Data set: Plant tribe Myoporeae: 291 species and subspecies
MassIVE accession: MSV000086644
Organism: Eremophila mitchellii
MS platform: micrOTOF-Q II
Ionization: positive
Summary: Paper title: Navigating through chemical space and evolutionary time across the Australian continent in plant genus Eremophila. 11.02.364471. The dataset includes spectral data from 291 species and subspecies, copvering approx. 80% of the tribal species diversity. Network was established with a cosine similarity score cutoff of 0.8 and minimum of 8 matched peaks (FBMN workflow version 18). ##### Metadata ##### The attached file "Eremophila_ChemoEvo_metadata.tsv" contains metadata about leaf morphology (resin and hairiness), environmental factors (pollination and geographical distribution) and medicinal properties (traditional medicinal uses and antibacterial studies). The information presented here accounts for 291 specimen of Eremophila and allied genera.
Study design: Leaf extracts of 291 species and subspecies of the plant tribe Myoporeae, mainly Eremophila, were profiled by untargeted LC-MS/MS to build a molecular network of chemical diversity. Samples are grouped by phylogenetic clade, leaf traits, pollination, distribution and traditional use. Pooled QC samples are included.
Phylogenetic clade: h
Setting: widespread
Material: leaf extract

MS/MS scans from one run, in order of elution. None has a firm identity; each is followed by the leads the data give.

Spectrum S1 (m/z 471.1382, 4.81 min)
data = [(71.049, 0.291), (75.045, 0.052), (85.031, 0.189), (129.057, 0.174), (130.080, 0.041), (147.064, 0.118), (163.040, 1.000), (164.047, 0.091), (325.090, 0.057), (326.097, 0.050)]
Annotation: Likely metal adduct ion.

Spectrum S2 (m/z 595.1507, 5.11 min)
data = [(71.049, 0.066, "C4H7O+"), (129.053, 0.094, "C6H9O3+"), (287.057, 1.000, "C15H11O6+"), (288.062, 0.113), (449.109, 0.557, "C21H21O11+"), (450.117, 0.136)]
Annotation: Likely formula C30H26O13 ([M+H]+, ion C30H27O13+). Likely class: Flavonoids.
Ranked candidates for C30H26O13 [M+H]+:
0.10 Tiliroside, O=C(C=Cc1ccc(O)cc1)OCC1OC(Oc2c(-c3ccc(O)cc3)oc3cc(O)cc(O)c3c2=O)C(O)C(O)C1O
0.05 buddlenoid A, O=C(C=Cc1ccc(O)cc1)OCC1OC(Oc2cc(O)c3c(=O)c(O)c(-c4ccc(O)cc4)oc3c2)C(O)C(O)C1O
0.04 O=C(C=Cc1ccc(O)cc1)OCC1OC(Oc2cc3c(O)cc(=O)cc-3oc2-c2ccc(O)c(O)c2)C(O)C(O)C1O
0.03 7-O-(4-Hydroxycinnamoyl) astragalin, O=C(C=Cc1ccc(O)cc1)Oc1cc(O)c2c(=O)c(OC3OC(CO)C(O)C(O)C3O)c(-c3ccc(O)cc3)oc2c1
0.78 something else

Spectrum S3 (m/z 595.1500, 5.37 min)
data = [(85.028, 0.070, "C4H5O2+"), (129.056, 0.062, "C6H9O3+"), (287.056, 1.000, "C15H11O6+"), (288.057, 0.235), (449.109, 0.482, "C21H21O11+"), (450.115, 0.151), (450.192, 0.044), (451.116, 0.042)]
Annotation: Likely formula C30H26O13 ([M+H]+, ion C30H27O13+). Likely class: Flavonoids.
Ranked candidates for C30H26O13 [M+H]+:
0.10 Tiliroside, O=C(C=Cc1ccc(O)cc1)OCC1OC(Oc2c(-c3ccc(O)cc3)oc3cc(O)cc(O)c3c2=O)C(O)C(O)C1O
0.05 buddlenoid A, O=C(C=Cc1ccc(O)cc1)OCC1OC(Oc2cc(O)c3c(=O)c(O)c(-c4ccc(O)cc4)oc3c2)C(O)C(O)C1O
0.04 O=C(C=Cc1ccc(O)cc1)OCC1OC(Oc2cc3c(O)cc(=O)cc-3oc2-c2ccc(O)c(O)c2)C(O)C(O)C1O
0.03 7-O-(4-Hydroxycinnamoyl) astragalin, O=C(C=Cc1ccc(O)cc1)Oc1cc(O)c2c(=O)c(OC3OC(CO)C(O)C(O)C3O)c(-c3ccc(O)cc3)oc2c1
0.78 something else

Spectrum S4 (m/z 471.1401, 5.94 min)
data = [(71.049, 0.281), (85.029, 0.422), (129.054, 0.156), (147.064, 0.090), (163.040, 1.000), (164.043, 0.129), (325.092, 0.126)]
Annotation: Likely metal adduct ion.

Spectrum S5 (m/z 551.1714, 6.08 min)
data = [(177.055, 1.000, "C10H9O3+"), (178.055, 0.143), (321.094, 0.061, "C16H17O7+"), (339.109, 0.136, "C16H19O8+")]
Annotation: Tentative composition C26H31O13+. Another ion of the same compound would help confirm this.

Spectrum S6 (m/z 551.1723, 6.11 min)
data = [(177.055, 1.000, "C10H9O3+"), (178.061, 0.101), (321.094, 0.074, "C16H17O7+"), (339.107, 0.109, "C16H19O8+")]
Annotation: Tentative composition C26H31O13+. Another ion of the same compound would help confirm this.

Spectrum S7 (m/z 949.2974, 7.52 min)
data = [(131.051, 0.277), (293.103, 1.000, "C15H17O6+"), (294.107, 0.176), (347.115, 0.155), (457.154, 0.462), (458.152, 0.154), (475.163, 0.126), (597.199, 0.134), (639.203, 0.146), (657.212, 0.178)]
Annotation: Tentative composition C44H53O23+.
Ranked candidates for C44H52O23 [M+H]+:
0.15 COc1cc(C2Oc3cc(O)cc(OC4OC(CO)C(O)C(O)C4O)c3C=C2OC2OC(COC3OC(C)C(OC(=O)C=Cc4ccc(O)cc4)C(O)C3O)C(O)C(O)C2O)cc(OC)c1O
0.85 something else

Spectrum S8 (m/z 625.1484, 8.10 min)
data = [(149.057, 0.043), (177.054, 0.463, "C10H9O3+"), (178.057, 0.072), (287.054, 1.000, "C15H11O6+"), (288.055, 0.202), (301.071, 0.049, "C16H13O6+"), (339.117, 0.060, "C27H15+")]
Annotation: Tentatively COc1cc(C=CC(=O)OCC2OC(Oc3cc(O)c4c(=O)cc(-c5ccc(O)c(O)c5)oc4c3)C(O)C(O)C2O)ccc1O or a related isomer (C31H28O14, [M+H]+). Likely class: Flavonoids.
Ranked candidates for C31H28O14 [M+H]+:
0.10 Buddlenoid b, COc1cc(C=CC(=O)OCC2OC(Oc3cc(O)c4c(=O)c(O)c(-c5ccc(O)cc5)oc4c3)C(O)C(O)C2O)ccc1O
0.04 COc1cc(C=CC(=O)OCC2OC(Oc3cc(O)c4c(=O)cc(-c5ccc(O)c(O)c5)oc4c3)C(O)C(O)C2O)ccc1O
0.86 something else

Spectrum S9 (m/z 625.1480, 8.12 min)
data = [(177.055, 0.537, "C10H9O3+"), (178.059, 0.052), (287.056, 1.000, "C15H11O6+"), (288.058, 0.155), (339.109, 0.072, "C16H19O8+"), (625.154, 0.042, "C31H29O14+ precursor")]
Annotation: Tentatively COc1cc(C=CC(=O)OCC2OC(Oc3cc(O)c4c(=O)cc(-c5ccc(O)c(O)c5)oc4c3)C(O)C(O)C2O)ccc1O or a related isomer (C31H28O14, [M+H]+). Likely class: Flavonoids.
Ranked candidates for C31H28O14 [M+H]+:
0.11 COc1cc(C=CC(=O)OCC2OC(Oc3cc(O)c4c(=O)cc(-c5ccc(O)c(O)c5)oc4c3)C(O)C(O)C2O)ccc1O
0.89 something else

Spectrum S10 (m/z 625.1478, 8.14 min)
data = [(177.054, 0.471, "C10H9O3+"), (178.055, 0.063), (287.055, 1.000, "C15H11O6+"), (288.059, 0.178), (339.112, 0.053), (625.149, 0.044, "C31H29O14+ precursor")]
Annotation: Tentatively COc1cc(C=CC(=O)OCC2OC(Oc3cc(O)c4c(=O)cc(-c5ccc(O)c(O)c5)oc4c3)C(O)C(O)C2O)ccc1O or a related isomer (C31H28O14, [M+H]+). Likely class: Flavonoids.
Ranked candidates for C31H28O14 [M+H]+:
0.10 Buddlenoid b, COc1cc(C=CC(=O)OCC2OC(Oc3cc(O)c4c(=O)c(O)c(-c5ccc(O)cc5)oc4c3)C(O)C(O)C2O)ccc1O
0.04 COc1cc(C=CC(=O)OCC2OC(Oc3cc(O)c4c(=O)cc(-c5ccc(O)c(O)c5)oc4c3)C(O)C(O)C2O)ccc1O
0.86 something else

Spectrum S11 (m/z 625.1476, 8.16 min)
data = [(177.055, 0.562, "C10H9O3+"), (178.059, 0.048), (287.055, 1.000, "C15H11O6+"), (288.058, 0.185), (339.109, 0.055, "C16H19O8+")]
Annotation: Tentatively COc1cc(C=CC(=O)OCC2OC(Oc3cc(O)c4c(=O)cc(-c5ccc(O)c(O)c5)oc4c3)C(O)C(O)C2O)ccc1O or a related isomer (C31H28O14, [M+H]+). Likely class: Flavonoids.
Ranked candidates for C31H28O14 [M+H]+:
0.11 COc1cc(C=CC(=O)OCC2OC(Oc3cc(O)c4c(=O)cc(-c5ccc(O)c(O)c5)oc4c3)C(O)C(O)C2O)ccc1O
0.89 something else

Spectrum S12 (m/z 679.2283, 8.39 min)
data = [(137.061, 0.150, "C8H9O2+"), (145.030, 0.079, "C9H5O2+"), (175.076, 0.119, "C11H11O2+"), (177.054, 1.000, "C10H9O3+"), (178.061, 0.068), (311.125, 0.201, "C19H19O4+"), (312.128, 0.079), (323.132, 0.126, "C13H23O9+"), (324.125, 0.051), (339.105, 0.080)]
Annotation: Tentative composition C32H39O16+. A better scan would help confirm this.

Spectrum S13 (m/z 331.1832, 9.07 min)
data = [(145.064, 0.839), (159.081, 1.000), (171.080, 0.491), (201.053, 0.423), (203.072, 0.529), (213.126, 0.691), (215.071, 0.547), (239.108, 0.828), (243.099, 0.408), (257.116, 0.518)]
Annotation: Likely calcium adduct ion: CaC15H31O5+.

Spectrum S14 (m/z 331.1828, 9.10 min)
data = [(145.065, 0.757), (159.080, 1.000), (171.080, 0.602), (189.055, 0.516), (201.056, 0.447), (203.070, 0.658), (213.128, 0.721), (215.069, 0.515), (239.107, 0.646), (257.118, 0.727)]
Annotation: Likely calcium adduct ion: CaC15H31O5+.

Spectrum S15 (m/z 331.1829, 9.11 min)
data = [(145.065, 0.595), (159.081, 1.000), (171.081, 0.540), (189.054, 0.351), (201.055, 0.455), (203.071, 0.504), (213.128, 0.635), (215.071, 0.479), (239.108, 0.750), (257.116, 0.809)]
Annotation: Likely calcium adduct ion: CaC15H31O5+.

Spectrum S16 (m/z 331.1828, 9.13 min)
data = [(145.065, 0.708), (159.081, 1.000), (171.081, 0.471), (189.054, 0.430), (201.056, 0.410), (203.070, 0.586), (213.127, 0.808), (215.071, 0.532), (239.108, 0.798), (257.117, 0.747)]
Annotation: Likely calcium adduct ion: CaC15H31O5+.

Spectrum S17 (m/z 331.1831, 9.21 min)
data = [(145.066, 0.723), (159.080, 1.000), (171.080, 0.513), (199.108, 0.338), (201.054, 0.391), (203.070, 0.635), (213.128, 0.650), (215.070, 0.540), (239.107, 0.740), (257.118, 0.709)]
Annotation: Likely calcium adduct ion: CaC15H31O5+.

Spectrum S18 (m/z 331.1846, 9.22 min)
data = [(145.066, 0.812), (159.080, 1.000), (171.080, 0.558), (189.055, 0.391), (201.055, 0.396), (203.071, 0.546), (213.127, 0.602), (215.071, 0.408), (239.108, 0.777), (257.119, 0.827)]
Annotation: Likely calcium adduct ion: CaC15H31O5+.

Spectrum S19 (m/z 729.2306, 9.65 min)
data = [(177.054, 1.000, "C10H9O3+"), (178.058, 0.125), (179.069, 0.094, "C10H11O3+"), (195.064, 0.049, "C10H11O4+"), (339.109, 0.205, "C16H19O8+"), (341.128, 0.049)]
Annotation: Tentative composition C32H41O19+.

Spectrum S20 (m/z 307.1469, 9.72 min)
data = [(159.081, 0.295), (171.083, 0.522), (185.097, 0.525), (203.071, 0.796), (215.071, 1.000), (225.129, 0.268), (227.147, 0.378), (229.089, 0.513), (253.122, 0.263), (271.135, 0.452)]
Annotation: Likely calcium adduct ion: CaC15H25NO3+.

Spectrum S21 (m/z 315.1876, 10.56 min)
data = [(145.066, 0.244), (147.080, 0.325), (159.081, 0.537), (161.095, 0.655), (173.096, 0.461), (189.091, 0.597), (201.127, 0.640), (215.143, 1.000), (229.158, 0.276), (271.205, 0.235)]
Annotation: Likely calcium adduct ion: CaC15H31O4+.

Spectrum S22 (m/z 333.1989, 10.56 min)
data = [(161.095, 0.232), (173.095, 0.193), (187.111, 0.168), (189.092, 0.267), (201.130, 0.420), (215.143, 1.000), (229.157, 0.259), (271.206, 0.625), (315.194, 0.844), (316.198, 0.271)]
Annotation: Likely calcium adduct ion: CaC18H31NO2+.

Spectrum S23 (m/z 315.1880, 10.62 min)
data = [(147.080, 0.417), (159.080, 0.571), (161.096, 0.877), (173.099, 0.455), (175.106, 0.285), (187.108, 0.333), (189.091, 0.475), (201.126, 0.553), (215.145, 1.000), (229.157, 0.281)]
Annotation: Likely calcium adduct ion: CaC15H31O4+.

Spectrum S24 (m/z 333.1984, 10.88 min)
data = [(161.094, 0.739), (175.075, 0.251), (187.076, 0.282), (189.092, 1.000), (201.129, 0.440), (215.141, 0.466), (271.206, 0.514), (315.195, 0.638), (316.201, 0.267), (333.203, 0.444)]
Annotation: Likely calcium adduct ion: CaC18H31NO2+.

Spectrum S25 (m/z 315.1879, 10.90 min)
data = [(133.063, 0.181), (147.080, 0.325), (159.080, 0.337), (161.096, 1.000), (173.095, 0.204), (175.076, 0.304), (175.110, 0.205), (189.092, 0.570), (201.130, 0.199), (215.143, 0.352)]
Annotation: Likely calcium adduct ion: CaC15H31O4+.

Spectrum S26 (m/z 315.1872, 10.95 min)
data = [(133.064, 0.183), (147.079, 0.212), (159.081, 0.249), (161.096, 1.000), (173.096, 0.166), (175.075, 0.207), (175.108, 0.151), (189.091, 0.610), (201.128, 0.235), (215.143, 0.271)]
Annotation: Likely calcium adduct ion: CaC15H31O4+.

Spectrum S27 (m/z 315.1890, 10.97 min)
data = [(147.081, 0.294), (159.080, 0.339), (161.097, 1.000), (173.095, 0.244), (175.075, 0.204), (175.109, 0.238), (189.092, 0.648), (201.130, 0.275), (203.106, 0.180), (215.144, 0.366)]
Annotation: Likely calcium adduct ion: CaC15H31O4+.

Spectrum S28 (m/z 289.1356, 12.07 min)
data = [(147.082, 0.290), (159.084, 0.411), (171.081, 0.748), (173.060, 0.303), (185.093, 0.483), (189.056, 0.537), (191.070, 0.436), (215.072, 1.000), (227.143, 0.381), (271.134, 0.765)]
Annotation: Likely calcium adduct ion: CaC15H23NO2+.

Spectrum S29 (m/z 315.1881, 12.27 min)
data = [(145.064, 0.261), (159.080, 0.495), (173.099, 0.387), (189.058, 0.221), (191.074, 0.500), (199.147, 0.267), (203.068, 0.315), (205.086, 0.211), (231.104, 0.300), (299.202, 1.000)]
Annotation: Likely calcium adduct ion: CaC18H29NO+.

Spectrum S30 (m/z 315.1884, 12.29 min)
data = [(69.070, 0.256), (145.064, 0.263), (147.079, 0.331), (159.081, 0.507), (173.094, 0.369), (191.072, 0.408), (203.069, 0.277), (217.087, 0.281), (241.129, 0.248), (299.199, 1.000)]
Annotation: Likely calcium adduct ion: CaC18H29NO+.

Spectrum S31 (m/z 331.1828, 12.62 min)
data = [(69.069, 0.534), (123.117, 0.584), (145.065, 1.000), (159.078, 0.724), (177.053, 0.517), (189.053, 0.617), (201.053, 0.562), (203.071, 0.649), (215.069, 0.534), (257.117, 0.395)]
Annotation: Likely calcium adduct ion: CaC15H31O5+.

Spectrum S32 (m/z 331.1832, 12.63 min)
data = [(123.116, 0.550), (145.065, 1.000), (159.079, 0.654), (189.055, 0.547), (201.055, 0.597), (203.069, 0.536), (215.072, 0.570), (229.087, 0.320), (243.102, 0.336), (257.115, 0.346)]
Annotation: Likely calcium adduct ion: CaC15H31O5+.

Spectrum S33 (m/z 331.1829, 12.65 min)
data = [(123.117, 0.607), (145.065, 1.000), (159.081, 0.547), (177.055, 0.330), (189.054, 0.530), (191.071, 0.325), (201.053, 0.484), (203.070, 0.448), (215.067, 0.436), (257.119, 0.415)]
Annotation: Likely calcium adduct ion: CaC15H31O5+.

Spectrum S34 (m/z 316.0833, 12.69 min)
data = [(147.080, 0.126, "C10H11O+"), (159.079, 0.116, "C11H11O+"), (191.070, 0.116, "C11H11O3+"), (205.088, 0.145), (257.044, 0.176, "C14H9O5+ (C2H5NO lost)"), (281.046, 0.295, "C16H9O5+ (H2O + NH3 lost)"), (282.052, 0.478), (285.040, 0.178, "C15H9O6+ (CH5N lost)"), (299.055, 1.000, "C16H11O6+ (NH3 lost)"), (300.064, 0.601)]
Annotation: Tentative composition C16H14NO6+.
